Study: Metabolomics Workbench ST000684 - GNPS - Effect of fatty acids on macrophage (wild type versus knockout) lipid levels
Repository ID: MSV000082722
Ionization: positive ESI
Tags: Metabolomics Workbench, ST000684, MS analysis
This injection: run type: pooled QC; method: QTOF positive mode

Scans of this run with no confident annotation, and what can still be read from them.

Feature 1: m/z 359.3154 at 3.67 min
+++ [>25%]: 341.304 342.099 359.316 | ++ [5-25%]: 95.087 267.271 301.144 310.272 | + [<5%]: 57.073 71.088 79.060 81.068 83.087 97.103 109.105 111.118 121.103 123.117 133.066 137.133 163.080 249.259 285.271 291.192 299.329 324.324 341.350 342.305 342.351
A weak lead: MG 18:0, C21H42O4, [M+H]+. A better scan would help confirm this. Estimated probability 0.67.
Peak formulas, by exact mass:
  341.304: C21H41O3+ (H2O lost)
  359.316: precursor

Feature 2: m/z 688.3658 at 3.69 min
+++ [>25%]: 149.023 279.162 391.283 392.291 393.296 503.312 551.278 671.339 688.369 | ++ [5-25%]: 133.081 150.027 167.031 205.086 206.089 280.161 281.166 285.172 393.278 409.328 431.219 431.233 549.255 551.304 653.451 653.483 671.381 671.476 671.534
Mass differences fit NH3 to 671.339. No confident formula. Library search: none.

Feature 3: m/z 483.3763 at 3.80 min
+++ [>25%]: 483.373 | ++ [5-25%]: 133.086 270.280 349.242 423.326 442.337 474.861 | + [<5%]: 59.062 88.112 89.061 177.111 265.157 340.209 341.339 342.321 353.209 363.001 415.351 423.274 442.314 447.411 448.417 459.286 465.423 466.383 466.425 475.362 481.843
Low-mass fragments fit 133.086 C6H13O3+, 88.112 C5H14N+. No confident formula. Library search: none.

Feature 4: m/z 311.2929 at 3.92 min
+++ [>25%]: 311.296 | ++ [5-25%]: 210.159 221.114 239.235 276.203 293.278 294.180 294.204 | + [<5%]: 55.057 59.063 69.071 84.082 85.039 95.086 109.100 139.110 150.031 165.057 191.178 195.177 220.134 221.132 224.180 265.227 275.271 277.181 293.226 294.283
Mass differences fit 2 H2O to 275.271. Low-mass fragments fit 109.100 C8H13+, 95.086 C7H11+, 85.039 C3H5N2O+, 69.071 C5H9+. No confident formula. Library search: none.

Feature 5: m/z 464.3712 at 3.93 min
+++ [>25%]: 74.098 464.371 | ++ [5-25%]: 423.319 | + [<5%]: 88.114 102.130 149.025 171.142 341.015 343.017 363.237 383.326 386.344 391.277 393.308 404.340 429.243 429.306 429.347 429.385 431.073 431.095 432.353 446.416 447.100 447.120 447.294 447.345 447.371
Best ion formula, uncertain: C26H51NNaO4+. This ion alone may not settle the call.

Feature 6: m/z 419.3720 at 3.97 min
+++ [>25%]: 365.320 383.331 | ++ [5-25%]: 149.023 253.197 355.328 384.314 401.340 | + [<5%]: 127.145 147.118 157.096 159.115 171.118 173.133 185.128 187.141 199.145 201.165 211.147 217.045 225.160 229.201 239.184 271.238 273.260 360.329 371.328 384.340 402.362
Best ion formula, uncertain: C24H51O5+. This ion alone may not settle the call. Some main peaks are unassigned, so the spectrum may be mixed.

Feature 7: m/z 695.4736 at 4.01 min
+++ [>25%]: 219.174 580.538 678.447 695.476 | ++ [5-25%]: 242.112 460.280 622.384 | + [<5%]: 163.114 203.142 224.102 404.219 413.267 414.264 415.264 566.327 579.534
Best ion formula, uncertain: C40H63N4O6+. Estimated probability 0.67.
Peak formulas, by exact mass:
  219.174: C15H23O+
  242.112: C10H16N3O4+
  460.280: C25H38N3O5+
  622.384: C36H52N3O6+ (C4H11N lost)
  678.447: C40H60N3O6+ (NH3 lost)
  695.476: precursor

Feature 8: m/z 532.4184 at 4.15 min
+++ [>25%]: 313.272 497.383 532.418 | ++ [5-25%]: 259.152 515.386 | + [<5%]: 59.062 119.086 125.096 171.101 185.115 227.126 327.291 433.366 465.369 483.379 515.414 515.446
Mass differences fit H2O + NH3 to 497.383. Tentative formulas, best first: C29H58NO7+ (score 0.36, explains 71%). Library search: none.

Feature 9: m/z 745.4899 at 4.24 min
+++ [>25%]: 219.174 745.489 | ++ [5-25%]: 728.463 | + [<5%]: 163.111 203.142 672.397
[M+NH4]+ of C44H61N3O6; best candidate, uncertain: CC(C)(C)c1cc(Cn2c(=O)n(Cc3cc(C(C)(C)C)c(O)c(C(C)(C)C)c3)c(=O)n(Cc3cc(C(C)(C)C)c(O)c(C(C)(C)C)c3)c2=O)ccc1O. Class: Benzene and substituted derivatives. Estimated probability 0.67.
Peak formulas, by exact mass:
  163.111: C11H15O+
  219.174: C15H23O+
  728.463: C44H62N3O6+ (NH3 lost)
  745.489: precursor
Structure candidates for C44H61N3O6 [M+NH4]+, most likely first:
  CC(C)(C)c1cc(Cn2c(=O)n(Cc3cc(C(C)(C)C)c(O)c(C(C)(C)C)c3)c(=O)n(Cc3cc(C(C)(C)C)c(O)c(C(C)(C)C)c3)c2=O)ccc1O, p=67%
  other, p=33%

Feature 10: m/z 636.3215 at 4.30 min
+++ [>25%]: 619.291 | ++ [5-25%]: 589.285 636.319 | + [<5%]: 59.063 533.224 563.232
Mass differences fit NH3 to 619.291. Tentative formulas, best first: C29H50NO14+ (score 0.39, explains 93%); C42H42N3O3+ (score 0.11, explains 93%). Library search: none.

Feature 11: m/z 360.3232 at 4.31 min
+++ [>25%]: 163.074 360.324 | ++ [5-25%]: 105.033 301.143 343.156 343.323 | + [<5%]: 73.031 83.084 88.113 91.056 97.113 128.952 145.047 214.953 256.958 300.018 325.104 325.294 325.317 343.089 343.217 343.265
Best ion formula, uncertain: C22H43NNaO+. This ion alone may not settle the call.

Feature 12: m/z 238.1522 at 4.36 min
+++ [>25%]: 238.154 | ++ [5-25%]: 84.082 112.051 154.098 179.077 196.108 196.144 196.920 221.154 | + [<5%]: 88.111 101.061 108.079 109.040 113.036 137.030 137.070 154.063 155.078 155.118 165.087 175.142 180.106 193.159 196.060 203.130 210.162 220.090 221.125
Mass differences fit NH3 to 221.125. Low-mass fragments fit 155.118 C8H15N2O+. No confident formula. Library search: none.

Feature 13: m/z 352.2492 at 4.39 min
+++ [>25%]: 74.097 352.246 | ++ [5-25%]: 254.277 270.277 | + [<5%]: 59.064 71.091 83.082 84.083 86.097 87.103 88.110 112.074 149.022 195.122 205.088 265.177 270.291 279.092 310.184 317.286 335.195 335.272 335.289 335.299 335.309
Best ion formula, uncertain: C20H34NO4+. A better scan would help confirm this. Estimated probability 0.89.
Peak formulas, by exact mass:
  74.097: C4H12N+
  352.246: precursor

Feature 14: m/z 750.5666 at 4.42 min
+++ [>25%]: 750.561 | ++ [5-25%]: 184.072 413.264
Best ion formula, uncertain: C40H81NO9P+. Class: Glycerophospholipids. Estimated probability 0.51.
Peak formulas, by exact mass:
  184.072: C5H15NO4P+
  413.264: C19H42O7P+
  750.561: precursor

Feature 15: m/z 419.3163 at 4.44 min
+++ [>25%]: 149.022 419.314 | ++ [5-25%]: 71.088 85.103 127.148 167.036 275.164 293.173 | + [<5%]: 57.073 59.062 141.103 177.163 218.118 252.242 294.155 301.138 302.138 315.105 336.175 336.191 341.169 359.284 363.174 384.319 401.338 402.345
C26H43O4+; most likely C26H42O4 as [M+H]+. No structure assigned. A better scan would help confirm this. Estimated probability 0.79.
Peak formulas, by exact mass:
  127.148: C9H19+
  149.022: C8H5O3+
  275.164: C17H23O3+ (C9H20O lost)
  293.173: C17H25O4+ (C9H18 lost)
  419.314: precursor

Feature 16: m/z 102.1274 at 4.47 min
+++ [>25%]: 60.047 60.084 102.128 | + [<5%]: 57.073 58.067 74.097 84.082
Best ion formula, uncertain: C6H16N+.

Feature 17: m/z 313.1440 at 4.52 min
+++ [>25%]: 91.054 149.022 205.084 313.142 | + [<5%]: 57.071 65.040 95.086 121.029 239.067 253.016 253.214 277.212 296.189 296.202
Likely Benzyl butyl phthalate, CCCCOC(=O)c1ccccc1C(=O)OCc1ccccc1 or a close isomer (C19H20O4, [M+H]+). Class: Benzene and substituted derivatives. Estimated probability 0.81.
Peak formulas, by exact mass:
  91.054: C7H7+
  149.022: C8H5O3+ (C11H16O lost)
  313.142: precursor
Structure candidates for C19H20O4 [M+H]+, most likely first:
  Benzyl butyl phthalate, CCCCOC(=O)c1ccccc1C(=O)OCc1ccccc1, p=45%
  other, p=55%

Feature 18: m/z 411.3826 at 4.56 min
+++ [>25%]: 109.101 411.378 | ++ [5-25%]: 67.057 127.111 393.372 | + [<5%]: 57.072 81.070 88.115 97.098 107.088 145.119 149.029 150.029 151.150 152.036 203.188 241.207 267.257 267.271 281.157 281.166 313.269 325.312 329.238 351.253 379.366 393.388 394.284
Mass differences fit H2O to 393.372. Tentative formulas, best first: C26H51O3+ (score 0.93, explains 41%). The first would be C26H50O3 as [M+H]+. Assuming C26H51O3+: peaks explained: 393.372 C26H49O2+, 127.111 C8H15O+, 109.101 C8H13+, 81.070 C6H9+. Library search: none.

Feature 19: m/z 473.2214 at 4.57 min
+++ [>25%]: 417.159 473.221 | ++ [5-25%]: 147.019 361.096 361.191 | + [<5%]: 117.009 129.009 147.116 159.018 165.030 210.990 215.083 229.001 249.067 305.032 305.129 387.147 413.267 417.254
Mass differences fit C4H8 to 417.159. Tentative formulas, best first: C24H33N4O4S+ (score 0.09, explains 90%). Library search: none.
